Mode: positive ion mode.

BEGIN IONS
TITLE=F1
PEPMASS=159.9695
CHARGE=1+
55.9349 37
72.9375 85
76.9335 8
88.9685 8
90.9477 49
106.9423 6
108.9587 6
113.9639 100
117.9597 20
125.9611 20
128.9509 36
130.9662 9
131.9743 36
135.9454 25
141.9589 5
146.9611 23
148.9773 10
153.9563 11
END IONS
Likely inorganic or metal-containing ion. Confidence 0.80. RT = 0.1 min

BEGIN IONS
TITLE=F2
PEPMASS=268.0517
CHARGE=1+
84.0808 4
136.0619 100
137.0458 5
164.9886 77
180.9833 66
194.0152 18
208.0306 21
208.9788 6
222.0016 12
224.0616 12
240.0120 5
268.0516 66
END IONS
The ion is C9H15KN3O2S+. Class: Carboxylic acids and derivatives. This ion alone may not settle the call. Confidence 0.98. RT = 0.3 min.
Peak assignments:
164.9886 C5H6KN2S+ (loss of C4H9NO2)
180.9833 C5H6KN2OS+ (loss of C4H9NO)
194.0152 C6H9KN3S+ (loss of C3H6O2)
208.0306 C7H11KN3S+ (loss of C2H4O2)
208.9788 C6H6KN2O2S+ (loss of C3H9N)
224.0616 C8H15KN3S+ (loss of CO2)
268.0516 C9H15KN3O2S+ precursor

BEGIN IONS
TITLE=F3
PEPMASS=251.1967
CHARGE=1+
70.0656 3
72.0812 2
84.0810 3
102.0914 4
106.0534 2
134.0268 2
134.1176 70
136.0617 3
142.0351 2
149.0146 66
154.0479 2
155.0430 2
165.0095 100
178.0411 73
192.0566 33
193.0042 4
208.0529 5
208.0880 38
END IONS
The ion is C11H27N2O4+. A better scan would help confirm this. Some main peaks are unassigned, so the spectrum may be mixed. RT = 0.3 min

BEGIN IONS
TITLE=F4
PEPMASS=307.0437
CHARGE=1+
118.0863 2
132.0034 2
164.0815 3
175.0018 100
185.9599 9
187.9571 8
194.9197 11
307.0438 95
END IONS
[M+K]+ of C10H12N4O5; best candidate, uncertain: Inosine, O=c1nc[nH]c2c1ncn2C1OC(CO)C(O)C1O. This ion alone may not settle the call. Confidence 0.58. RT = 0.3 min.
Peak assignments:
175.0018 C5H4KN4O+ (loss of C5H8O4)
307.0438 C10H12KN4O5+ precursor

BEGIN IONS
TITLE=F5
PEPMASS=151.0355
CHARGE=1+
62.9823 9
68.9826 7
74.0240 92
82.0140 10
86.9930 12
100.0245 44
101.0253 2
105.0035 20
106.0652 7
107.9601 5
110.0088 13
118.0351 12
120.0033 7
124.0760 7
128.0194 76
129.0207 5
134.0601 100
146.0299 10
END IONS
Likely magnesium adduct ion: MgC5H7N2O2+. A better scan would help confirm this. Confidence 0.77. RT = 0.2 min

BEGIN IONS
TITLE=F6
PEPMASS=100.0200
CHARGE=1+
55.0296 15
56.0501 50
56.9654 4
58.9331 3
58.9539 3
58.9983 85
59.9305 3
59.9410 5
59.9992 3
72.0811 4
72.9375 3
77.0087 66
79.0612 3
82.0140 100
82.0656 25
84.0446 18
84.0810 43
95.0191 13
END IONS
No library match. No formula scored well. RT = 0.2 min

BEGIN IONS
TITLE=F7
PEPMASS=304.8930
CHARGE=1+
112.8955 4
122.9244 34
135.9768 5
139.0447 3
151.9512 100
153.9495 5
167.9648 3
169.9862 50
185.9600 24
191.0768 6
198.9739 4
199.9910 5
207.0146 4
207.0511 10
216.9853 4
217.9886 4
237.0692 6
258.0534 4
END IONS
Likely inorganic or metal-containing ion. Confidence 0.80. RT = 0.2 min

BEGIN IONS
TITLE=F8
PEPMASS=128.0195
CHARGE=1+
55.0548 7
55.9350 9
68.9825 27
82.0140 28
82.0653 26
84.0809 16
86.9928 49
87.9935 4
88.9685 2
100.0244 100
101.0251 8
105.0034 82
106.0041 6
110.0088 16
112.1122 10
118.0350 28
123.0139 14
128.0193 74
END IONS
Likely magnesium adduct ion: MgC3H6NO3+. Confidence 0.86. RT = 0.2 min

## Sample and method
Organism: Mus musculus
Mass spectrometer: Q Exactive
Material: kidney
Method: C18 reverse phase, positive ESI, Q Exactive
Sex: female
Extract: methanol-water (1:1)
Data set: ABX 3D Mouse Plates 17-21
